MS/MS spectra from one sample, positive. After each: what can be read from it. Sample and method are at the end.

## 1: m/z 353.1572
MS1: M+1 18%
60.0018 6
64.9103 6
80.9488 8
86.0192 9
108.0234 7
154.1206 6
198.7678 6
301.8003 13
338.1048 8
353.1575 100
The ion is C16H26NaO7+. This ion alone may not settle the call. Observed at 202 s. Collision energy 40.

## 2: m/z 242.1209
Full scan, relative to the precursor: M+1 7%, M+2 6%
106.0658 62 C7H8N+
182.0646 9 C9H12NOS+ loss of C3H8O
211.0527 5
233.8284 7
242.1211 100 C12H20NO2S+ (precursor)
Ion formula probably C12H20NO2S+. Observed at 208 s. Collision energy 40.

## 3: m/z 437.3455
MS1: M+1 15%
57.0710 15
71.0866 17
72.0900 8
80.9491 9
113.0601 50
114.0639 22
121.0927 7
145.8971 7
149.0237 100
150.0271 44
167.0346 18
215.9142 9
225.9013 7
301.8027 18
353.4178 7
Ion formula probably C26H46NO4+. The selected precursor is its M+1 isotope peak. Observed at 210 s. Collision energy 40.

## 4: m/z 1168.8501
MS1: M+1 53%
85.1021 13 C6H13+
87.0447 32 C4H7O2+
89.0605 100 C4H9O2+
107.9333 6
117.0919 14 C6H13O2+
131.0706 6 C6H11O3+
133.0862 55 C6H13O3+
137.1233 7
177.1131 23 C8H17O4+
301.7792 9
330.0017 7
341.3430 8 C22H45O2+
370.1629 6
944.0510 6
961.0269 7
[M+NH4]+ of C58H118O21; a weak lead is CCCCCCCCCCCCCCCCCCOCCOCCOCCOCCOCCOCCOCCOCCOCCOCCOCCOCCOCCOCCOCCOCCOCCOCCOCCOCCO or something close to it. Observed at 212 s. Collision energy 40.
Candidates for C58H118O21 [M+NH4]+, with the chance of each: 0.51 CCCCCCCCCCCCCCCCCCOCCOCCOCCOCCOCCOCCOCCOCCOCCOCCOCCOCCOCCOCCOCCOCCOCCOCCOCCOCCO | 0.49 not listed

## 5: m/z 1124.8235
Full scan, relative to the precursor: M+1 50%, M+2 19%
85.1019 12 C6H13+
87.0450 24 C4H7O2+
89.0605 100 C4H9O2+
100.0976 5
117.0913 12 C6H13O2+
133.0861 61 C6H13O3+
175.0966 6
176.8470 5
177.1127 26 C8H17O4+
180.8833 5
220.1625 5
301.7802 12
1124.8323 9 C56H118NO20+ (precursor)
[M+NH4]+ of C56H114O20; a weak lead is CCCCCCCCCCCCCCCCCCOCCOCCOCCOCCOCCOCCOCCOCCOCCOCCOCCOCCOCCOCCOCCOCCOCCOCCOCCO or something close to it. Observed at 212 s. Collision energy 40.
Candidates for C56H114O20 [M+NH4]+, with the chance of each: 0.41 CCCCCCCCCCCCCCCCCCOCCOCCOCCOCCOCCOCCOCCOCCOCCOCCOCCOCCOCCOCCOCCOCCOCCOCCOCCO | 0.59 not listed

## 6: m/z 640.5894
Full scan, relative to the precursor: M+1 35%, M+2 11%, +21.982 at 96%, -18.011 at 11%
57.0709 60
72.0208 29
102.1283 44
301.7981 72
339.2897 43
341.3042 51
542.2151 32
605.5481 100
Ion formula probably C39H78NO5+. Observed at 216 s. Collision energy 40.

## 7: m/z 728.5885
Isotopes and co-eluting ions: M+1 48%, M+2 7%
55.0553 8 C4H7+
57.0708 41 C4H9+
69.0708 9 C5H9+
71.0863 30 C5H11+
73.0658 6 C4H9O+
85.1024 18 C6H13+
87.0447 7 C4H7O2+
88.1129 7
89.0604 100
111.1192 5
117.0919 11 C6H13O2+
133.0862 49
177.1119 25
216.2616 5
221.1373 6
239.1145 5 C9H19O7+
301.7937 15
[M+NH4]+ of C38H78O11; a weak lead is CCCCCCCCCCCCCCCCCCOCCOCCOCCOCCOCCOCCOCCOCCOCCOCCO or something close to it. Observed at 222 s. Collision energy 40.
Candidates for C38H78O11 [M+NH4]+, with the chance of each: 0.68 CCCCCCCCCCCCCCCCCCOCCOCCOCCOCCOCCOCCOCCOCCOCCOCCO | 0.32 not listed

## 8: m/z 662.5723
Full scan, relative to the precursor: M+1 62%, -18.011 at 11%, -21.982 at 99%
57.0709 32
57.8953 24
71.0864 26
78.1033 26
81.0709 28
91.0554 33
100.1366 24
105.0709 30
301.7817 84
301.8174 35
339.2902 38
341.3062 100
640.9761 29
Ion formula probably C41H76NO5+. Observed at 225 s. Collision energy 40.

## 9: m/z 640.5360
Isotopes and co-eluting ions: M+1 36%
55.0552 10 C4H7+
57.0708 42 C4H9+
69.0709 13 C5H9+
71.0863 40 C5H11+
73.0661 12 C4H9O+
83.0864 12 C6H11+
85.1023 23 C6H13+
89.0606 100
97.1024 13 C7H13+
133.0864 54
177.1130 12
301.8101 22
339.2910 10 C21H39O3+
341.3038 12
341.3451 9
371.2228 9
605.5516 15
626.2606 7
[M+NH4]+ of C34H70O9; a weak lead is CCCCCCCCCCCCCCCCCCOCCOCCOCCOCCOCCOCCOCCOCCO or something close to it. Observed at 226 s. Collision energy 40.
Candidates for C34H70O9 [M+NH4]+, with the chance of each: 0.60 CCCCCCCCCCCCCCCCCCOCCOCCOCCOCCOCCOCCOCCOCCO | 0.40 not listed

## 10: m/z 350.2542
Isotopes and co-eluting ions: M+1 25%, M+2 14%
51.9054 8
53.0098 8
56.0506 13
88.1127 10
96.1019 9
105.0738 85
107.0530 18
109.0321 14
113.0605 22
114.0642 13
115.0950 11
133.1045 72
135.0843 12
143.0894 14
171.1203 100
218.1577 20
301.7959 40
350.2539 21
Small ions: 113.0605 C6H9O2+, 88.1127 C5H14N+. Observed at 227 s. Collision energy 40.

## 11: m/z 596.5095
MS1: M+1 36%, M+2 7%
57.0709 34 C4H9+
64.9437 7
71.0866 32 C5H11+
85.1019 17 C6H13+
89.0606 100
97.1029 7
102.1286 12
133.0862 50
177.1127 24
184.8263 7
215.9096 8
301.7934 25
327.2048 17
579.4858 18 C32H67O8+ loss of NH3
[M+NH4]+ of C32H66O8; a weak lead is CCCCCCCCCCCCCCCCCCOCCOCCOCCOCCOCCOCCOCCO or something close to it. Observed at 227 s. Collision energy 40.
Candidates for C32H66O8 [M+NH4]+, with the chance of each: 0.56 CCCCCCCCCCCCCCCCCCOCCOCCOCCOCCOCCOCCOCCO | 0.44 not listed

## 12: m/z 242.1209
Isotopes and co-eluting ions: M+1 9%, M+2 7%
61.8917 5
93.0587 9 C6H7N+•
106.0658 79 C7H8N+
196.0798 6 C10H14NOS+ loss of C2H6O
203.8606 6
214.8961 5
242.1213 100 C12H20NO2S+ (precursor)
Ion formula probably C12H20NO2S+. This spectrum alone may not be enough to confirm it. Observed at 228 s. Collision energy 40.

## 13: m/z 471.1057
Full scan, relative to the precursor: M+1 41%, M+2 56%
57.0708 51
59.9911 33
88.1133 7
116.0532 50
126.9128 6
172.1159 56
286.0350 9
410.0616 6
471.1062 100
Likely aluminium adduct ion: AlC17H25O12Na+. Observed at 229 s. Collision energy 40.

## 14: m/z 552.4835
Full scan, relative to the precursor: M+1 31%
57.0709 40 C4H9+
69.0707 12 C5H9+
71.0864 27 C5H11+
73.0659 11 C4H9O+
85.1022 33 C6H13+
88.1130 13
89.0606 100
97.1017 10 C7H13+
133.0864 51
177.1134 23
283.1757 20
301.7770 33
301.8189 21
535.4584 23
[M+NH4]+ of C30H62O7; a weak lead is CCCCCCCCCCCCCCCCCCOCCOCCOCCOCCOCCOCCO or something close to it. Observed at 229 s. Collision energy 40.
Candidates for C30H62O7 [M+NH4]+, with the chance of each: 0.65 CCCCCCCCCCCCCCCCCCOCCOCCOCCOCCOCCOCCO | 0.35 not listed

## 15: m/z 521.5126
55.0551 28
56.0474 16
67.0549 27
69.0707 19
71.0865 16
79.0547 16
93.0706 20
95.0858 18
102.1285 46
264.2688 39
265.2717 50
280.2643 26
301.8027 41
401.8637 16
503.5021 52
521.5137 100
The ion is C34H66NO2+. The selected precursor is its M+1 isotope peak. Observed at 231 s. Collision energy 40.

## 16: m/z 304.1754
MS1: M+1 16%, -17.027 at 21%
69.0343 9 C4H5O+
91.0550 9 C7H7+
113.0603 100 C6H9O2+
301.7855 5
[M+NH4]+ of C14H22O6, probably C=C(C)C(=O)OCCOCCOCCOC(=O)C(=C)C. Observed at 232 s. Collision energy 40.
Candidates for C14H22O6 [M+NH4]+, with the chance of each: 0.75 C=C(C)C(=O)OCCOCCOCCOC(=O)C(=C)C | 0.25 not listed

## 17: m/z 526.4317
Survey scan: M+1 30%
88.1135 19
89.0605 100
131.9840 16
133.0868 49
177.1134 21
235.1744 17
237.1151 18
301.7973 28
327.2025 64 C14H31O8+
Likely formula C27H56O8 ([M+NH4]+, ion C27H60NO8+). Observed at 232 s. Collision energy 40.
Candidates for C27H56O8 [M+NH4]+, with the chance of each: 0.26 CCCCCCCCCCCCCOCCOCCOCCOCCOCCOCCOCCO | 0.06 CCCCCCCCCCCC(C)OCCOCCOCCOCCOCCOCCOCCO (in silico) | 0.68 not listed

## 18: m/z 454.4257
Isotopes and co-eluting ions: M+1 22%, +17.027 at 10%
56.0506 34 C3H6N+
69.0568 9
74.0610 100 C3H8NO+
114.0923 20 C6H12NO+
299.9000 8
301.7880 13
319.8995 8
335.8515 8
367.3589 16 C24H47O2+ loss of C4H9NO
396.3830 38
427.7947 8
454.4248 44 C28H56NO3+ (precursor)
Ion formula probably C28H56NO3+. Observed at 233 s. Collision energy 40.

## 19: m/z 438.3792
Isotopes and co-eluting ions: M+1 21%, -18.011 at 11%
57.0710 22 C4H9+
75.8898 19
88.1126 20
89.0604 93
100.8911 19
102.1286 84
113.0606 45 C6H9O2+
114.0661 22
133.0869 46
239.1487 100
276.1082 22
301.8013 33
Ion formula probably C23H52NO6+. Likely class: Organooxygen compounds. Observed at 236 s. Collision energy 40.

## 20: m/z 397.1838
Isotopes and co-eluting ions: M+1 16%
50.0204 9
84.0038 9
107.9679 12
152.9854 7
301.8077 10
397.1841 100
The ion is C18H30NaO8+. This ion alone may not settle the call. Observed at 247 s. Collision energy 40.

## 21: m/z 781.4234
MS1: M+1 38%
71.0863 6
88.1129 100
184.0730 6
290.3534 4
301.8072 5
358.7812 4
Small ions: 88.1129 C5H14N+, 71.0863 C5H11+. Observed at 247 s. Collision energy 40.

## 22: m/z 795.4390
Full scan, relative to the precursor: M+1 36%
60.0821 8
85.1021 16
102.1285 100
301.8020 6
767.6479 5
Small ions: 102.1285 C6H16N+, 85.1021 C6H13+. Observed at 248 s. Collision energy 40.

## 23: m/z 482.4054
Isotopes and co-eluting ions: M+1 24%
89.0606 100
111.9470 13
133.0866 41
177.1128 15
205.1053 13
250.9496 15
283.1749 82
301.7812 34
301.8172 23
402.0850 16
The ion is C25H56NO7+. A better scan would help confirm this. Observed at 248 s. Collision energy 40.

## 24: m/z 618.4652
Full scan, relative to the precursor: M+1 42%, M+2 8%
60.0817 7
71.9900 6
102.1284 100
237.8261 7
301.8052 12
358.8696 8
Small ions: 102.1284 C6H16N+. Formula candidates: C37H65NO4P+, score 0.15. Observed at 249 s. Collision energy 40.

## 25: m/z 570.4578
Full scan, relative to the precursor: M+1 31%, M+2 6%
89.0608 100 C4H9O2+
99.9451 21
133.0870 62 C6H13O3+
301.7883 32
306.2020 25
371.2303 50 C16H35O9+
389.0326 31
Likely formula C29H60O9 ([M+NH4]+, ion C29H64NO9+). Likely class: Organooxygen compounds. A better scan would help confirm this. Observed at 249 s. Collision energy 40.
Candidates for C29H60O9 [M+NH4]+, with the chance of each: 0.23 CCCCCCCCCCCC(C)OCCOCCOCCOCCOCCOCCOCCOCCO | 0.13 CCCCCCCCCCCCCOCCOCCOCCOCCOCCOCCOCCOCCO | 0.03 CCCCCCCCCCC(CC)OCCOCCOCCOCCOCCOCCOCCOCCO (in silico) | 0.03 CCCCCCC(CCCCCC)OCCOCCOCCOCCOCCOCCOCCOCCO (in silico) | 0.58 not listed

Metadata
Mass spectrometer: Thermo Q Exactive HF hybrid Orbitrap
Run type: blank
Study: Evolutionary genomics identifies host-directed therapeutics to treat intracellular bacterial infections
